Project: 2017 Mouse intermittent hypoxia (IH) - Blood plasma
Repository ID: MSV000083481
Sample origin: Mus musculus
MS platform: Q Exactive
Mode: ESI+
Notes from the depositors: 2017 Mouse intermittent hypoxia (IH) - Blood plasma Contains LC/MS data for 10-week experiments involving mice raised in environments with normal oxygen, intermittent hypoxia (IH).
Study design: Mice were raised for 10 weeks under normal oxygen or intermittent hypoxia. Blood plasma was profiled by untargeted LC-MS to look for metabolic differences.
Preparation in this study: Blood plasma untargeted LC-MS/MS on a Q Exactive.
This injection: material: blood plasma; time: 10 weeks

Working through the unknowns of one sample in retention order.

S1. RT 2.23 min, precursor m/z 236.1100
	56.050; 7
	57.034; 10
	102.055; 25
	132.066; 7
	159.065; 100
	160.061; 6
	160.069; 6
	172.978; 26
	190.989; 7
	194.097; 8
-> By mass alone: 57.034 C3H5O+, 56.050 C3H6N+. No formula scored well. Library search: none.

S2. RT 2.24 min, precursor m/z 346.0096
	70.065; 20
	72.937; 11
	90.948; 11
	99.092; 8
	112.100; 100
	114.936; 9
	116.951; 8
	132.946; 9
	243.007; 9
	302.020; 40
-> Reads as iron adduct ion (FeC10H14N2O8+). Estimated probability 0.67.

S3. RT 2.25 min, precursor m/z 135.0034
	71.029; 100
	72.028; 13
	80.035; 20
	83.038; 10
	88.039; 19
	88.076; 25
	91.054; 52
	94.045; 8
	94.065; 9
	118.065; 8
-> No formula scored well. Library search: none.

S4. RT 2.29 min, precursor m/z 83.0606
	55.055; 3
	56.050; 57 <C3H6N+ (HCN lost)>
	59.050; 12
	74.097; 12
	83.061; 100 <C4H7N2+ precursor>
-> Tentatively Fomepizole, Cc1cn[nH]c1 (C4H6N2, [M+H]+). Estimated probability 0.63.
Structure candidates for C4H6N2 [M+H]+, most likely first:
- Fomepizole, Cc1cn[nH]c1: 63%
- 4-methylimidazole, Cc1cnc[nH]1: 6%
- other: 31%

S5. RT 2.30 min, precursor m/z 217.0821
	56.050; 15 <C3H6N+>
	80.948; 37
	90.977; 15
	102.055; 100 <C4H8NO2+>
	128.951; 25
	143.082; 31 <C6H11N2O2+ (C2H2O3 lost)>
	155.071; 22
	176.972; 50
	189.088; 79 <C7H13N2O4+ (CO lost)>
	217.082; 17 <C8H13N2O5+ precursor>
-> C8H13N2O5+; most likely C8H12N2O5 as [M+H]+. No structure assigned. Class: Carboxylic acids and derivatives. Estimated probability 0.80.
Structure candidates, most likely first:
- 2-[4-(carboxymethyl)-3-oxopiperazin-1-yl]acetic acid, O=C(O)CN1CCN(CC(=O)O)C(=O)C1 as [M+H]+: 19%
- Ethylenediaminetriacetic acid, O=C(O)CNCCN(CC(=O)O)CC(=O)O as [M+H-H2O]+: 7%
- other: 74%

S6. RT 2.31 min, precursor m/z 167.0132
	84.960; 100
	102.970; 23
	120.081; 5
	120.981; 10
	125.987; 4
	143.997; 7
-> Reads as inorganic or metal-containing ion. Estimated probability 0.80.

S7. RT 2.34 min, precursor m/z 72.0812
	55.055; 63 <C4H7+ (NH3 lost)>
	56.050; 3 <C3H6N+ (CH4 lost)>
	56.058; 3
	57.058; 22
	72.081; 100 <C4H10N+ precursor>
-> C4H10N+; most likely C4H9N as [M+H]+. No structure assigned. Estimated probability 0.87.

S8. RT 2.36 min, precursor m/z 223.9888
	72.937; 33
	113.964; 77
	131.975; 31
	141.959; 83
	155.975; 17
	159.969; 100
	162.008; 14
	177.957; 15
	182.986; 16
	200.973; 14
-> Reads as inorganic or metal-containing ion. Estimated probability 0.80.

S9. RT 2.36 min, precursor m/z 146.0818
	58.066; 43 <C3H8N+ (C3H4O3 lost)>
	72.081; 100 <C4H10N+ (C2H2O3 lost)>
	81.015; 22
	84.045; 30 <C4H6NO+ (C2H6O2 lost)>
	84.081; 22 <C5H10N+ (CH2O3 lost)>
	99.044; 22 <C5H7O2+ (CH5NO lost)>
	102.055; 34 <C4H8NO2+ (C2H4O lost)>
	116.071; 33 <C5H10NO2+ (CH2O lost)>
	118.065; 22
	130.050; 36 <C5H8NO3+ (CH4 lost)>
-> C6H12NO3+; most likely C6H11NO3 as [M+H]+. No structure assigned. Estimated probability 0.89.

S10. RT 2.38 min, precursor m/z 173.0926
	58.066; 29 <C3H8N+>
	72.081; 8 <C4H10N+>
	86.060; 9 <C4H8NO+ (C3H5NO2 lost)>
	86.097; 9 <C5H12N+ (C2HNO3 lost)>
	99.092; 8 <C5H11N2+ (C2H2O3 lost)>
	102.055; 43 <C4H8NO2+ (C3H5NO lost)>
	130.050; 26 <C5H8NO3+ (C2H5N lost)>
	145.098; 100 <C6H13N2O2+ (CO lost)>
	150.015; 10
	173.093; 18 <C7H13N2O3+ precursor>
-> Ion formula probably C7H13N2O3+. Class: Carboxylic acids and derivatives. Estimated probability 0.71.

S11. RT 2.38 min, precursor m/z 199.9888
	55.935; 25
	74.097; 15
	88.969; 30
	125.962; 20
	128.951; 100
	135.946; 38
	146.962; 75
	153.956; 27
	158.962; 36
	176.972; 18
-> Reads as inorganic or metal-containing ion. Estimated probability 0.80.

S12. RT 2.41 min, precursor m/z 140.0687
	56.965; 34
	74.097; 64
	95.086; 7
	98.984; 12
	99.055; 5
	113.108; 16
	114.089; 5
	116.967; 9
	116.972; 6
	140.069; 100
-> Ion formula probably C5H11NNaO2+. This ion alone may not settle the call. Some main peaks are unassigned, so the spectrum may be mixed.

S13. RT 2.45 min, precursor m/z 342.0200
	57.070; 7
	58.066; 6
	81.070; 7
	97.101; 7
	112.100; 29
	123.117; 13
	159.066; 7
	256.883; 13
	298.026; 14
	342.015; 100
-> By mass alone: 123.117 C9H15+, 97.101 C7H13+, 81.070 C6H9+, 58.066 C3H8N+, 57.070 C4H9+. No formula scored well. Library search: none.

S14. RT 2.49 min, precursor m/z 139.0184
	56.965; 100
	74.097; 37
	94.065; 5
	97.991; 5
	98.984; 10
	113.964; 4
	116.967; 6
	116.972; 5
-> No formula scored well. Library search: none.

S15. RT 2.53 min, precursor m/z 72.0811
	55.055; 63 <C4H7+ (NH3 lost)>
	56.050; 3 <C3H6N+ (CH4 lost)>
	56.058; 3
	57.058; 21
	72.081; 100 <C4H10N+ precursor>
-> Ion formula probably C4H10N+. Estimated probability 0.87.
